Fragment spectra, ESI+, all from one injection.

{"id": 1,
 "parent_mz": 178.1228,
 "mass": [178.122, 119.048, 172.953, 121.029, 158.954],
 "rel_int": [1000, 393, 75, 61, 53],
 "ann": ["precursor", "C8H7O+ loss of C3H9N", "", "", ""]}
Interpretation: Ion formula probably C11H16NO+. Eluted at 2.1 min.

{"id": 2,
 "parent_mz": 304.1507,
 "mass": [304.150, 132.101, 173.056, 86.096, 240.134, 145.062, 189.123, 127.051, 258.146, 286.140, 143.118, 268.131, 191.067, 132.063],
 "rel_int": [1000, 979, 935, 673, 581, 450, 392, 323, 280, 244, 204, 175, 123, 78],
 "ann": ["precursor", "", "C6H9N2O4+", "C5H12N+", "C11H18N3O3+ loss of CH2O2 + H2O", "", "C8H17N2O3+", "C5H7N2O2+", "C11H20N3O4+ loss of CH2O2", "C12H20N3O5+ loss of H2O", "C7H15N2O+", "", "C6H11N2O5+", ""]}
Interpretation: C12H22N3O6+; most likely C12H21N3O6 as [M+H]+. No structure assigned. Likely class: Polypeptides. Eluted at 2.3 min.
Candidates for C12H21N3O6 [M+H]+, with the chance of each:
  0.16 Asp-Gly-Leu, CC(C)CC(NC(=O)CNC(=O)C(N)CC(=O)O)C(=O)O
  0.09 Asp-Gly-Ile, CCC(C)C(NC(=O)CNC(=O)C(N)CC(=O)O)C(=O)O
  0.75 not listed

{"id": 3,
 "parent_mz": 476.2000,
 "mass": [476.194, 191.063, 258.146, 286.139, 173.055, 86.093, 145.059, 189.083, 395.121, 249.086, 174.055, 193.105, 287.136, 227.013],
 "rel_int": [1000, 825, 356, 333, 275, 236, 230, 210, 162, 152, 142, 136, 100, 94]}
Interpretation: By mass alone: 173.055 C6H9N2O4+. Eluted at 2.2 min.

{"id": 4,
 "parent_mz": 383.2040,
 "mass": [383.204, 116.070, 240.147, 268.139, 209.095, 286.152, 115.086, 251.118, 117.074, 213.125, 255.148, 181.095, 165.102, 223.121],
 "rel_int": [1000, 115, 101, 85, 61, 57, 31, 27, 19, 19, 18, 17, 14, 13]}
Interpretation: By mass alone: 116.070 C5H10NO2+, 115.086 C5H11N2O+. Eluted at 2.3 min.

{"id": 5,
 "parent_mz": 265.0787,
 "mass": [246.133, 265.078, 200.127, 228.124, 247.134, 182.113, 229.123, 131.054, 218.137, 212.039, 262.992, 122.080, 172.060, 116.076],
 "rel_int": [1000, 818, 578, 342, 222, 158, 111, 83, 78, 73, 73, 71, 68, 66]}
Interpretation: Composition C10H14N2NaO5+; not identified further. This ion alone may not settle the call. Much of the strong signal is not assigned to this ion. Eluted at 0.9 min.

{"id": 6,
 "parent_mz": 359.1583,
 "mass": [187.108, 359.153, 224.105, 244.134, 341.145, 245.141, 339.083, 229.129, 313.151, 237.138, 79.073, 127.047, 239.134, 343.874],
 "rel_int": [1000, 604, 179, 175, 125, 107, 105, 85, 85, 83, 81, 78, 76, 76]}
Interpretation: Tentative formulas, best first: C17H24N2NaO5+ (71% of fragment height). Eluted at 0.8 min.

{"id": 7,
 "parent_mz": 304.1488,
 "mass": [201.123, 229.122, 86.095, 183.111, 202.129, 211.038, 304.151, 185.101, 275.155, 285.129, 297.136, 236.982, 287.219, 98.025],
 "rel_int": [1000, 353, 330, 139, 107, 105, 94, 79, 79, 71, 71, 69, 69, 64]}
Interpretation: Ion formula probably C12H22N3O6+. A better scan would help confirm this. Eluted at 2.2 min.

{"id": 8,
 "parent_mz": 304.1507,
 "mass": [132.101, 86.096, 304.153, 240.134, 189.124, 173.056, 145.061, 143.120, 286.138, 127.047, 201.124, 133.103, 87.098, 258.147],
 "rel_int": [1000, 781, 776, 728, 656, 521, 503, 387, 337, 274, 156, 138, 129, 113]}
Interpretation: Neutral losses: CH2O2 + H2O to 240.134. Tentative formulas, best first: C12H22N3O6+ (64% of fragment height). If right, neutral C12H21N3O6, [M+H]+. If C12H22N3O6+: main product ions: 286.138 C12H20N3O5+, 240.134 C11H18N3O3+, 201.124 C9H17N2O3+, 189.124 C8H17N2O3+, 173.056 C6H9N2O4+, 145.061 C5H9N2O3+, 132.101 C6H14NO2+, 86.096 C5H12N+. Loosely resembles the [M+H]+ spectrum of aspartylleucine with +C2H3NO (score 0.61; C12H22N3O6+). Eluted at 2.3 min.

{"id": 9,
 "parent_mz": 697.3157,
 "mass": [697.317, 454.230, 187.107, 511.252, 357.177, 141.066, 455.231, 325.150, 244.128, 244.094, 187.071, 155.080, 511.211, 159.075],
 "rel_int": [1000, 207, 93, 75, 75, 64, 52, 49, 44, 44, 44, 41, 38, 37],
 "ann": ["precursor", "", "C8H15N2O3+", "", "", "C6H9N2O2+", "", "", "C10H18N3O4+", "", "C7H11N2O4+", "C5H9N5O+•", "", "C6H11N2O3+"]}
Interpretation: C29H45N8O12+; most likely C29H44N8O12 as [M+H]+. No structure assigned. Eluted at 2.4 min.

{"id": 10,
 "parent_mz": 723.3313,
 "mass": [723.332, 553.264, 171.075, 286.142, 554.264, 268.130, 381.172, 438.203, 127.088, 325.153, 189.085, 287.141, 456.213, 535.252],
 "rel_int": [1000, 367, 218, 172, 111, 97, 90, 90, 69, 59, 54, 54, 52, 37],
 "ann": ["precursor", "", "C5H9N5O2+•", "", "C21H40N5O12+", "", "", "", "", "", "", "", "C24H30N3O6+", ""]}
Interpretation: Ion formula probably C31H47N8O12+. Eluted at 2.4 min.
Candidates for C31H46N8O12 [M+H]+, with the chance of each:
  0.11 O=C(O)CNC(=O)C1CC(O)CN1C(=O)C1CCCN1C(=O)CNC(=O)C1CC(O)CN1C(=O)C1CCCN1C(=O)CNC(=O)C1CC(O)CN1 (in silico)
  0.89 not listed

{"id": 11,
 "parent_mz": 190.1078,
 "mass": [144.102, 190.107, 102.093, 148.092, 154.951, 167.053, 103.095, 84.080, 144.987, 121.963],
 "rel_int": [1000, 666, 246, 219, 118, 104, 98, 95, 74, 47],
 "ann": ["C7H14NO2+ loss of CH2O2", "precursor", "", "", "", "", "", "C5H10N+", "", ""]}
Interpretation: Ion formula probably C8H16NO4+. A better scan would help confirm this. Eluted at 1.1 min.

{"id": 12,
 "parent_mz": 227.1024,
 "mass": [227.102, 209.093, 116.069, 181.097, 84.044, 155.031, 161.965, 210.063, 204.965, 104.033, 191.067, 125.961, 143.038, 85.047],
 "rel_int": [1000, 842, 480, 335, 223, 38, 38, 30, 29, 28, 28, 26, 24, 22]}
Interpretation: Composition C10H15N2O4+; not identified further. A better scan would help confirm this. Eluted at 2.2 min.

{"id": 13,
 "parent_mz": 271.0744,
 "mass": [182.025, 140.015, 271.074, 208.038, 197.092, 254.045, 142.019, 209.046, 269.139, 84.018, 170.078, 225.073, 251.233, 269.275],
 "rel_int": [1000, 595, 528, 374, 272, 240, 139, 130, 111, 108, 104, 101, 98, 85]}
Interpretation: Ion formula probably C11H15N2O4S+. A better scan would help confirm this. Eluted at 1.6 min.

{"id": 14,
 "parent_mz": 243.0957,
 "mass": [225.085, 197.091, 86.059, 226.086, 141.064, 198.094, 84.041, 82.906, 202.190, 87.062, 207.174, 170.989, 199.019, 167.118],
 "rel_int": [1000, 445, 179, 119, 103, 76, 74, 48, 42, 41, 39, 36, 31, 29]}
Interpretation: Neutral losses: H2O to 225.085. By mass alone: 86.059 C4H8NO+. Eluted at 0.8 min.

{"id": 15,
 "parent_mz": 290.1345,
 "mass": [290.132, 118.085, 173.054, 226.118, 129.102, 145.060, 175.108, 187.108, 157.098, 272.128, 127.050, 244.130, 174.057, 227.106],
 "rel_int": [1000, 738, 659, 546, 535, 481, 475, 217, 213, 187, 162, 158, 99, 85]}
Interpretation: Neutral losses: CH2O2 + H2O to 226.118. By mass alone: 145.060 C5H9N2O3+, 129.102 C6H13N2O+, 118.085 C5H12NO2+. Eluted at 0.8 min.

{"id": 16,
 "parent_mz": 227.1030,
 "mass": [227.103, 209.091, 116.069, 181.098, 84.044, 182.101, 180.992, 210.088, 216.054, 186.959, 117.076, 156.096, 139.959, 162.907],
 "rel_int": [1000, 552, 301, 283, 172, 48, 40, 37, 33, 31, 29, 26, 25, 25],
 "ann": ["precursor", "C10H13N2O3+ loss of H2O", "C5H10NO2+", "C9H13N2O2+ loss of CH2O2", "C4H6NO+", "", "", "", "", "", "", "", "", ""]}
Interpretation: [M+H]+ of C10H14N2O4; a weak lead is Cyclo(Pro-Glu), O=C(O)CCC1NC(=O)C2CCCN2C1=O or something close to it. Likely class: Carboxylic acids and derivatives. A better scan would help confirm this. Eluted at 2.2 min.
Candidates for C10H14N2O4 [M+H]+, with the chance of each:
  0.58 Cyclo(Pro-Glu), O=C(O)CCC1NC(=O)C2CCCN2C1=O
  0.03 PyroGlu-Pro, O=C1CCC(C(=O)N2CCCC2C(=O)O)N1
  0.39 not listed

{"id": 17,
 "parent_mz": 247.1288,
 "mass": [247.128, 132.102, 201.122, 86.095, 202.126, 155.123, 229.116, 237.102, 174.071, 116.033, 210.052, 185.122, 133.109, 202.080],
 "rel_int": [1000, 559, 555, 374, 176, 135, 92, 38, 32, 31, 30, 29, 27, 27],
 "ann": ["precursor", "C6H14NO2+", "C9H17N2O3+ loss of CH2O2", "C5H12N+", "", "", "", "", "", "", "", "", "", ""]}
Interpretation: C10H19N2O5+; most likely C10H18N2O5 as [M+H]+. No structure assigned. Likely class: Carboxylic acids and derivatives. A better scan would help confirm this. Eluted at 2.1 min.
Candidates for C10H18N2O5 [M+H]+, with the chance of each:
  0.06 aspartylleucine, CC(C)CC(NC(=O)C(N)CC(=O)O)C(=O)O
  0.05 Leu-Asp, CC(C)CC(N)C(=O)NC(CC(=O)O)C(=O)O
  0.04 Asp-Ile, CCC(C)C(NC(=O)C(N)CC(=O)O)C(=O)O
  0.03 beta-Aspartylleucine, CC(C)CC(NC(=O)CC(N)C(=O)O)C(=O)O
  0.82 not listed

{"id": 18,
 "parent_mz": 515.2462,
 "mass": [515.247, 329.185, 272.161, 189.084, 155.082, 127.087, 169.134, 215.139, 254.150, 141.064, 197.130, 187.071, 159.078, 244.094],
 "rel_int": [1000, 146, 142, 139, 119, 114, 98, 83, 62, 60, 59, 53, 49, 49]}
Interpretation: By mass alone: 169.134 C9H17N2O+, 127.087 C6H11N2O+. Eluted at 2.4 min.

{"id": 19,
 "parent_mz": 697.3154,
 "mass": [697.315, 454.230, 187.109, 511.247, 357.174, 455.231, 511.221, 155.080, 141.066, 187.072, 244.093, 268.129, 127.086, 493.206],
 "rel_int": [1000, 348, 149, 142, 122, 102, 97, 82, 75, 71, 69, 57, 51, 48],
 "ann": ["precursor", "", "", "", "", "", "C19H35N4O12+", "C5H9N5O+•", "C6H9N2O2+", "", "", "", "C6H11N2O+", ""]}
Interpretation: C29H45N8O12+; most likely C29H44N8O12 as [M+H]+. No structure assigned. Eluted at 2.4 min.

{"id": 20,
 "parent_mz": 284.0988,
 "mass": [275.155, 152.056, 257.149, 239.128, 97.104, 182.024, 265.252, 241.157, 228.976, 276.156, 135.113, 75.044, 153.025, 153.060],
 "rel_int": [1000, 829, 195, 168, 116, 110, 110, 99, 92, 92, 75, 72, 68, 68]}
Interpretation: Neutral losses: C5H8O4 to 152.056. By mass alone: 75.044 C3H7O2+. Eluted at 1.1 min.

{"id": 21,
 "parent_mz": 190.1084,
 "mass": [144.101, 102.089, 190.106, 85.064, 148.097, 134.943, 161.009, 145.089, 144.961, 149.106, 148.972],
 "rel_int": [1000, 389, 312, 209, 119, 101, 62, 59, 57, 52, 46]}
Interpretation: Neutral losses: C2H2O to 148.097. By mass alone: 148.097 C6H14NO3+. Eluted at 1.2 min.

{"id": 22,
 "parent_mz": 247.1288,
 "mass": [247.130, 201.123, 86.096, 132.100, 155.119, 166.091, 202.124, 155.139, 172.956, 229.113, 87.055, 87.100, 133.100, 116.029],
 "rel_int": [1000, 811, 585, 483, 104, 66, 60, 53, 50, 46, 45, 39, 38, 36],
 "ann": ["precursor", "C9H17N2O3+ loss of CH2O2", "C5H12N+", "", "", "", "", "", "", "", "C3H7N2O+", "", "", ""]}
Interpretation: C10H19N2O5+; most likely C10H18N2O5 as [M+H]+. No structure assigned. A better scan would help confirm this. Eluted at 2.1 min.
Candidates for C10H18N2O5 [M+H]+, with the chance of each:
  0.06 aspartylleucine, CC(C)CC(NC(=O)C(N)CC(=O)O)C(=O)O
  0.05 Leu-Asp, CC(C)CC(N)C(=O)NC(CC(=O)O)C(=O)O
  0.04 Asp-Ile, CCC(C)C(NC(=O)C(N)CC(=O)O)C(=O)O
  0.03 beta-Aspartylleucine, CC(C)CC(NC(=O)CC(N)C(=O)O)C(=O)O
  0.82 not listed

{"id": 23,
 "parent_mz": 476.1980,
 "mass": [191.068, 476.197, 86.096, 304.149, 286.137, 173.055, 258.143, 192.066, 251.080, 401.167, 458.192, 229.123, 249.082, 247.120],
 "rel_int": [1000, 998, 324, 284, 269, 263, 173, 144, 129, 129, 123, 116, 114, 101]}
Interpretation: Neutral losses: C2H5NO2 to 401.167. By mass alone: 173.055 C6H9N2O4+, 86.096 C5H12N+. Tentative formulas, best first: C27H27FN3O4+ (85% of fragment height). Eluted at 2.2 min.

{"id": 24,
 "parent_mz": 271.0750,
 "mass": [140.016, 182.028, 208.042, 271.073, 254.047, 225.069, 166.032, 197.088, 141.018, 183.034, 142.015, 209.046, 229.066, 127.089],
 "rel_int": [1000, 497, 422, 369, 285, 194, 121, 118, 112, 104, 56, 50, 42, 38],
 "ann": ["C6H6NOS+", "", "C10H10NO2S+ loss of CH5NO2", "precursor", "C11H12NO4S+ loss of NH3", "C10H13N2O2S+ loss of CH2O2", "C8H8NOS+", "", "", "", "", "", "", ""]}
Interpretation: [M+H]+ of C11H14N2O4S, probably 3-(Cystein-S-yl)paracetamol, CC(=O)Nc1ccc(O)c(SCC(N)C(=O)O)c1. Likely class: Carboxylic acids and derivatives. Eluted at 1.7 min.
Candidates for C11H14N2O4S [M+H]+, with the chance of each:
  0.75 3-(Cystein-S-yl)paracetamol, CC(=O)Nc1ccc(O)c(SCC(N)C(=O)O)c1
  0.25 not listed

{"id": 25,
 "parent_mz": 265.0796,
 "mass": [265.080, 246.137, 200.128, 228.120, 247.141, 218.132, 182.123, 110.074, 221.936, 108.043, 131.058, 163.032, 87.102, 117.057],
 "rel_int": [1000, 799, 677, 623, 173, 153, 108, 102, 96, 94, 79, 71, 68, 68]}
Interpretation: Composition C10H14N2NaO5+; not identified further. This ion alone may not settle the call. Much of the strong signal is not assigned to this ion. Eluted at 0.9 min.

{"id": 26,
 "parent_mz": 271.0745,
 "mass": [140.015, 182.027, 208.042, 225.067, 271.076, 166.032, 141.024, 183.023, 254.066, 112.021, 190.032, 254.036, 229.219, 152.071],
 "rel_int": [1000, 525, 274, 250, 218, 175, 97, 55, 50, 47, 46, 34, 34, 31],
 "ann": ["C6H6NOS+", "C8H8NO2S+ loss of C3H7NO2", "C10H10NO2S+ loss of CH5NO2", "", "precursor", "C8H8NOS+", "", "C7H7N2O2S+ loss of C4H8O2", "", "C5H6NS+", "C10H8NOS+ loss of CH7NO3", "", "", ""]}
Interpretation: [M+H]+ of C11H14N2O4S, probably 3-(Cystein-S-yl)paracetamol, CC(=O)Nc1ccc(O)c(SCC(N)C(=O)O)c1. Likely class: Carboxylic acids and derivatives. Eluted at 1.8 min.
Candidates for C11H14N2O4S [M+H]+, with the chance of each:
  0.72 3-(Cystein-S-yl)paracetamol, CC(=O)Nc1ccc(O)c(SCC(N)C(=O)O)c1
  0.04 CC(=O)Nc1ccc(O)cc1SCC(N)C(=O)O
  0.24 not listed

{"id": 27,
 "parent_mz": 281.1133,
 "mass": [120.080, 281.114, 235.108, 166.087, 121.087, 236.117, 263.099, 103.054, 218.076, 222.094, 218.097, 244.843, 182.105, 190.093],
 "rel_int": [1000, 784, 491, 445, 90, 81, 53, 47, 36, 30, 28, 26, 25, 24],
 "ann": ["C8H10N+", "precursor", "C12H15N2O3+ loss of CH2O2", "C9H12NO2+", "C5H13O3+", "", "", "C8H7+", "", "", "", "", "", ""]}
Interpretation: Likely Asp-Phe, NC(CC(=O)O)C(=O)NC(Cc1ccccc1)C(=O)O or a close isomer (C13H16N2O5, [M+H]+). Eluted at 2.4 min.
Candidates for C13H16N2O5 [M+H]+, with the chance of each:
  0.30 beta-aspartyl-phenylalanine, NC(CC(=O)NC(Cc1ccccc1)C(=O)O)C(=O)O
  0.15 Asp-Phe, NC(CC(=O)O)C(=O)NC(Cc1ccccc1)C(=O)O
  0.55 not listed

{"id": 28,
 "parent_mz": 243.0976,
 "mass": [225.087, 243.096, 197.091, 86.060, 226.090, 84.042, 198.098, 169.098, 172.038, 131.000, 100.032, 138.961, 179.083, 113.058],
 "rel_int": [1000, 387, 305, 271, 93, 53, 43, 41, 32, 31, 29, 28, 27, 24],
 "ann": ["C10H13N2O4+ loss of H2O", "precursor", "C9H13N2O3+ loss of CH2O2", "C4H8NO+", "", "", "", "", "", "", "", "", "", ""]}
Interpretation: Ion formula probably C10H15N2O5+. This ion alone may not settle the call. Eluted at 0.8 min.

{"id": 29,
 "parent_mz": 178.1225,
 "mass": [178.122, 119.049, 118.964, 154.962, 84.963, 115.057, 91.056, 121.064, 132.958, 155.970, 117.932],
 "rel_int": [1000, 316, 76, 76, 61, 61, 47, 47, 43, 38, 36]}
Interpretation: Composition C11H16NO+; not identified further. Eluted at 2.1 min.

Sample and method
Source: Homo sapiens
Acquired on: maXis impact HD
Method: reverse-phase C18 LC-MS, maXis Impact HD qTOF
Material: stool (fecal swab)
Extract: 90% ethanol-water
Data set: American Gut Phase 1 - Metabolomics
MassIVE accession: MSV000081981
